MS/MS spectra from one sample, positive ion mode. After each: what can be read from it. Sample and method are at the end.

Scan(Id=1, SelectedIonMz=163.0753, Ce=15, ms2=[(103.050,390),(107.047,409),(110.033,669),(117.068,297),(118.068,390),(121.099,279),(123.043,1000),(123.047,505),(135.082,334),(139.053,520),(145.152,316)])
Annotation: Best ion formula, uncertain: C10H11O2+. Possibly formed in the source. Eluted at 175 s.

Scan(Id=2, SelectedIonMz=356.2423, Ce=15, ms2=[(105.070,726,"C8H9+"),(107.086,1000,"C8H11+"),(109.102,182,"C8H13+"),(117.073,370),(131.087,411,"C10H11+"),(133.102,369,"C10H13+"),(135.118,399,"C10H15+"),(139.154,144),(141.069,687,"C11H9+"),(142.013,186,"C5H4NO4+"),(144.103,563,"C7H14NO2+"),(145.049,267,"C6H9O4+"),(145.101,186,"C11H13+"),(147.117,292,"C11H15+"),(153.127,335,"C10H17O+"),(159.118,267,"C12H15+ loss of C7H19NO5"),(159.134,153),(163.114,199),(163.147,191,"C12H19+ loss of C7H15NO5"),(169.100,220,"C13H13+ loss of C6H21NO5"),(170.107,178),(172.037,233),(173.133,331,"C13H17+ loss of C6H17NO5"),(174.061,157),(175.044,216),(177.128,169,"C12H17O+ loss of C7H17NO4"),(185.135,203),(199.112,284),(199.146,220),(200.152,250),(203.107,153),(211.061,157),(213.162,144,"C16H21+ loss of C3H13NO5"),(300.065,153),(337.257,157),(356.241,630,"C19H34NO5+ (precursor)")])
Annotation: Likely formula C19H33NO5 ([M+H]+, ion C19H34NO5+). A better scan would help confirm this. Estimated probability 0.75. Eluted at 406 s.

Scan(Id=3, SelectedIonMz=401.1068, Ce=15, ms2=[(115.057,28),(118.043,32),(119.050,229,"C8H7O+"),(123.044,200,"C7H7O2+"),(136.053,31),(141.019,31),(147.045,199,"C9H7O2+"),(148.048,24),(151.075,88,"C9H11O2+"),(151.991,21),(161.058,24),(164.048,78),(175.036,34),(179.070,449,"C10H11O3+"),(180.075,32),(192.043,78),(207.065,1000,"C11H11O4+ loss of C6H10O7"),(208.065,36),(208.072,32),(217.050,43,"C12H9O4+ loss of C5H12O7"),(219.065,32),(225.075,235,"C11H13O5+ loss of C6H8O6"),(232.986,22)])
Annotation: Likely formula C17H20O11 ([M+H]+, ion C17H21O11+). Estimated probability 0.77. Eluted at 177 s.
Ranked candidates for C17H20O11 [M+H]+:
Sinapinic acid-O-glucuronide isomer, COc1cc(C=CC(=O)OC2OC(C(=O)O)C(O)C(O)C2O)cc(OC)c1O: 15%
not listed: 85%

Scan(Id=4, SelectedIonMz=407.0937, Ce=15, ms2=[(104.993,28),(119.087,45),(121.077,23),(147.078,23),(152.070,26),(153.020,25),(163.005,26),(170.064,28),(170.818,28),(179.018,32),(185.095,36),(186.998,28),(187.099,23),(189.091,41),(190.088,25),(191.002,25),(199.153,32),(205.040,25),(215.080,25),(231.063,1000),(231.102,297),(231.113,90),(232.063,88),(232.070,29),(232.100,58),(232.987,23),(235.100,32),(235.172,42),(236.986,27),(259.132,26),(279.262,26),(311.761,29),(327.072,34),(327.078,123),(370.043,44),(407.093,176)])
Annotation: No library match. Tentative formulas, best first: C15H23N2O7S2+ (86% of fragment height). Mass differences fit C6H8O6 to 231.063. Eluted at 174 s.

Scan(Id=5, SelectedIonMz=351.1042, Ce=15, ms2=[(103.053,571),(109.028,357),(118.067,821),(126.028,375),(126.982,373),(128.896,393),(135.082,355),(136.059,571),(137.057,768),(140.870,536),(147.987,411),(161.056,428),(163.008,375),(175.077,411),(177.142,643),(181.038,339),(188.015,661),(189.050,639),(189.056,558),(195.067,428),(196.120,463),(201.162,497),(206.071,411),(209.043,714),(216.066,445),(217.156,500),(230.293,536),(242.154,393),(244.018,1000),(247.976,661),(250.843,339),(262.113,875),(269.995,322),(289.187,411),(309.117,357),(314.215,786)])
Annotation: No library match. No confident formula. Mass differences fit C6H10O5 to 189.050. Small ions: 135.082 C9H11O+. Eluted at 345 s.

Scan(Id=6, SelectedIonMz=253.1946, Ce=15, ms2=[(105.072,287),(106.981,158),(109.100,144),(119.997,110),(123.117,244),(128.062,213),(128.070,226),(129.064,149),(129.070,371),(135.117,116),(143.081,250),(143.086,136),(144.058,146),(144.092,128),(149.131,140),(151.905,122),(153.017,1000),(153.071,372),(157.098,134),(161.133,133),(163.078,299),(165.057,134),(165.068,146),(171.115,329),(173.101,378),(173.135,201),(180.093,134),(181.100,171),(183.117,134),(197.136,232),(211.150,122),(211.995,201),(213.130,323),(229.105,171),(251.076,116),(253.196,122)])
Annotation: Best ion formula, uncertain: C19H25+. A better scan would help confirm this. Much of the strong signal is not assigned to this ion. Eluted at 390 s.

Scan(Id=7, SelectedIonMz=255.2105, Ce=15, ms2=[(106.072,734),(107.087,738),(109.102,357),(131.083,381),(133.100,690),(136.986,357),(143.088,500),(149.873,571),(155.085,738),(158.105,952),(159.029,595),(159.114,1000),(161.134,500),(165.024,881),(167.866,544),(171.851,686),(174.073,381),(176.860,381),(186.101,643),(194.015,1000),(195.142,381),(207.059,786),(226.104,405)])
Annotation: Best ion formula, uncertain: C19H27+. Possibly formed in the source. Much of the strong signal is not assigned to this ion. Eluted at 451 s.

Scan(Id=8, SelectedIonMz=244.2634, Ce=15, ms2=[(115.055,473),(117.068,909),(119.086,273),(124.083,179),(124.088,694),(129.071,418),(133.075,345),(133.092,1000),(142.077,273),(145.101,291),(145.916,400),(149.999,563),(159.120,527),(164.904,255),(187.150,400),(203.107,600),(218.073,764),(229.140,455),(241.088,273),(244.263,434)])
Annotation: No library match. No confident formula. Eluted at 453 s.

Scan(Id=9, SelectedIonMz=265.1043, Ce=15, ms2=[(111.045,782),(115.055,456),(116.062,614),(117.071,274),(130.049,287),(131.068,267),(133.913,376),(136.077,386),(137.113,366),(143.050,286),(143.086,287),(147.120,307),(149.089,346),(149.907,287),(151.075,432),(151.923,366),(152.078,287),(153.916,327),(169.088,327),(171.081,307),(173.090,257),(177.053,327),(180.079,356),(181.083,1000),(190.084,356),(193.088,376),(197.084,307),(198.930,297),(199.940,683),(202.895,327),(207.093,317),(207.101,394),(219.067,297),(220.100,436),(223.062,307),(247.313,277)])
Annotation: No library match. No confident formula. Small ions: 115.055 C9H7+. Eluted at 179 s.

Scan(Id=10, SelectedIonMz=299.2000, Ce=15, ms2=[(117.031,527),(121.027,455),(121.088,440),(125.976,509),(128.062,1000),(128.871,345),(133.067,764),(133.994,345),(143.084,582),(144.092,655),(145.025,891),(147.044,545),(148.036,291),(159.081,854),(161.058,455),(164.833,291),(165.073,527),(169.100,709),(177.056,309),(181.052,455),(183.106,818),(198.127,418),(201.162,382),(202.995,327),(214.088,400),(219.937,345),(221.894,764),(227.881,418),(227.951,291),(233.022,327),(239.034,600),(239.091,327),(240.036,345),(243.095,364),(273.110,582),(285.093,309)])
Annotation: Best ion formula, uncertain: C20H27O2+. A better scan would help confirm this. Much of the strong signal is not assigned to this ion. Eluted at 324 s.

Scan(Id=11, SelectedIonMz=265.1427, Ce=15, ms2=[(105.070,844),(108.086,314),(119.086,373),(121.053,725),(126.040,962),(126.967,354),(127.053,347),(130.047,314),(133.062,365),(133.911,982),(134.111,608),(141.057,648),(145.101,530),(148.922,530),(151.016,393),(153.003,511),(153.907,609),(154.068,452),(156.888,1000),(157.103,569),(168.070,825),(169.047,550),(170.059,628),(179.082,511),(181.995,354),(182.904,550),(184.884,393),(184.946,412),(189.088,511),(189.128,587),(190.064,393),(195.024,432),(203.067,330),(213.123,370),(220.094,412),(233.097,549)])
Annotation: Best ion formula, uncertain: C15H21O4+. A better scan would help confirm this. Much of the strong signal is not assigned to this ion. Eluted at 277 s.

Scan(Id=12, SelectedIonMz=329.2066, Ce=15, ms2=[(103.053,30),(105.070,351,"C8H9+"),(106.074,28),(107.049,53,"C7H7O+"),(107.084,41,"C8H11+"),(109.066,47,"C7H9O+"),(115.053,26),(123.080,1000,"C8H11O+"),(131.084,32),(131.092,29),(133.065,56,"C9H9O+ loss of C7H20N2O4"),(137.061,26),(138.053,23),(143.057,34),(144.103,179,"C7H14NO2+ loss of C9H15NO3"),(151.075,516,"C9H11O2+ loss of C7H18N2O3"),(154.033,23),(154.083,75),(155.071,67,"C8H11O3+ loss of C8H18N2O2"),(159.081,29),(162.022,26),(169.070,24),(169.086,31),(170.116,35),(171.070,46),(178.156,21),(181.017,33),(188.003,31),(194.096,24),(194.117,21),(198.067,37),(199.029,28),(211.089,24),(225.110,23),(253.107,51),(269.191,22)])
Annotation: Best ion formula, uncertain: C16H29N2O5+. Estimated probability 0.52. Eluted at 139 s.

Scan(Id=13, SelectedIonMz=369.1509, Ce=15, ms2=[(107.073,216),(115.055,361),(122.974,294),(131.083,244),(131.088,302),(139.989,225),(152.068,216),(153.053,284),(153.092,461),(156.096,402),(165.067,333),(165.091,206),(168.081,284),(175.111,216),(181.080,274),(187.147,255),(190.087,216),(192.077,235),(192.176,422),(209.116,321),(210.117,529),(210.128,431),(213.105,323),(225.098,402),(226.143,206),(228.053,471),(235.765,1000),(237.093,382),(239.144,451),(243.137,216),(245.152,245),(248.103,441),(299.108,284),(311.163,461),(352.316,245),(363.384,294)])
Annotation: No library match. No confident formula. Small ions: 153.092 C9H13O2+, 115.055 C9H7+. Eluted at 426 s.

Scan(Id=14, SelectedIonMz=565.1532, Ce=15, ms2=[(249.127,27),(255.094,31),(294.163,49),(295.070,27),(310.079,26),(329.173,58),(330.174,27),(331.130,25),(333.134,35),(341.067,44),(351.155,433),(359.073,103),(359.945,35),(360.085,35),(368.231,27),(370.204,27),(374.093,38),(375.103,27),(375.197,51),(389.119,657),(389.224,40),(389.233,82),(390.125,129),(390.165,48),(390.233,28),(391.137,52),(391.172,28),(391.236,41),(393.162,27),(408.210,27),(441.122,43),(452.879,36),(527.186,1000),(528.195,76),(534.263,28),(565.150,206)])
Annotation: Best ion formula, uncertain: C26H29O14+. Much of the strong signal is not assigned to this ion. The spectrum may be mixed. Eluted at 364 s.

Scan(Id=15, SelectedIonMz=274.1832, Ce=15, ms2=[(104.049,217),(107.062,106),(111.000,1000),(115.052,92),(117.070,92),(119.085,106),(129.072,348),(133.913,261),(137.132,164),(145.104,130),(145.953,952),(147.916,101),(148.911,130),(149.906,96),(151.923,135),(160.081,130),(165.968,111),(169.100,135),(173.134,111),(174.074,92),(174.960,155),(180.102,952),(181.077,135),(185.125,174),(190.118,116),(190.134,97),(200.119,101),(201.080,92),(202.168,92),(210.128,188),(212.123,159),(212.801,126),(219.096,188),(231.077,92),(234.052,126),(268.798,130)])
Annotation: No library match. No confident formula. Small ions: 137.132 C10H17+. Eluted at 421 s.

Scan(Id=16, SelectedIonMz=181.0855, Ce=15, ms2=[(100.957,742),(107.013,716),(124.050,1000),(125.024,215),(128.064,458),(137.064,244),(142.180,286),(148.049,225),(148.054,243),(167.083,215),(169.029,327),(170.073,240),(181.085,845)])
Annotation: Best ion formula, uncertain: C10H13O3+. Much of the strong signal is not assigned to this ion. Eluted at 311 s.

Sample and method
Acquired on: Waters SYNAPT G2-S
